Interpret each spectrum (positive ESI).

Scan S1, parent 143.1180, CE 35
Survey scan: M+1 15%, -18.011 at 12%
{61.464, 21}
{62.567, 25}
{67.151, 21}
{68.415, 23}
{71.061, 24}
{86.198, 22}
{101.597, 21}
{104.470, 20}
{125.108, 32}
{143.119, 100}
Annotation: Likely formula C7H14N2O ([M+H]+, ion C7H15N2O+). Retention time: 21.0 min.

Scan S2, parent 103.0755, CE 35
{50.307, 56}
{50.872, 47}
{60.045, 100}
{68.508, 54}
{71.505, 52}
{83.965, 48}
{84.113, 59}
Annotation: Likely formula C5H10O2 ([M+H]+, ion C5H11O2+). Some main peaks are unassigned, so the spectrum may be mixed. Retention time: 21.0 min.

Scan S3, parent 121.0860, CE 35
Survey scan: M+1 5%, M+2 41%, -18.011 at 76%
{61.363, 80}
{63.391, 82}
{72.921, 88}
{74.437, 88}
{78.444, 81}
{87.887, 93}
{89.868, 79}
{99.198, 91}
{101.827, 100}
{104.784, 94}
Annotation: Likely formula C5H12O3 ([M+H]+, ion C5H13O3+). Some main peaks are unassigned, so the spectrum may be mixed. Retention time: 21.0 min.

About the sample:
Organism: Vibrio cholerae
MS platform: Thermo Fusion Orbitrap
Sample: material: bacterial cells; method: hilic pos; strain: N16961 background; factor: mutanat; sample source: Bacterial origin
Title: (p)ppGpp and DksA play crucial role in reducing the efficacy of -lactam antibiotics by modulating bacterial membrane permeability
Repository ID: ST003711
